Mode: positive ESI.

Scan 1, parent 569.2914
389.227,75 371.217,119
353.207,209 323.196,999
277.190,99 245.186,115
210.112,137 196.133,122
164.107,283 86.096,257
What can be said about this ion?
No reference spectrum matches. No confident formula. Precursor loses C12H20O10 to 245.186. Low-mass fragments fit 164.107 C10H14NO+, 86.096 C5H12N+. tR 1.6 min.

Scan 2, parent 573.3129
307.163,69 [C16H23N2O4+] 297.180,73 [C15H25N2O4+]
279.169,47 [C15H23N2O3+] 234.133,35
216.123,170 [C10H18NO4+] 214.126,36
213.123,999 [C10H17N2O3+] 198.113,57 [C10H16NO3+]
116.070,125 [C5H10NO2+] 70.065,267 [C4H8N+]
What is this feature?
Ion formula probably C26H45N4O10+. Confidence 0.88. tR 1.6 min.

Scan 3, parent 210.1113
210.112,828 [C11H16NO3+ precursor] 192.102,303 [C11H14NO2+ (H2O lost)]
186.965,589 170.017,333
164.107,391 [C10H14NO+ (CH2O2 lost)] 120.081,353 [C8H10N+ (C3H6O3 lost)]
86.096,999 [C5H12N+] 84.960,376
84.081,499 [C5H10N+] 70.065,299 [C4H8N+]
Identity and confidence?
Ion formula probably C11H16NO3+. This scan alone may not settle the call. Confidence 0.88. tR 1.6 min.

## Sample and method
Sample origin: Homo sapiens
Acquired on: Q Exactive
Study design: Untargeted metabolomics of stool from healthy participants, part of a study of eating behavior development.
Material: stool
Clinical group: healthy
Method: C18 RP-UHPLC, Q Exactive, positive mode
Extract: ethanol-water (9:1)
Data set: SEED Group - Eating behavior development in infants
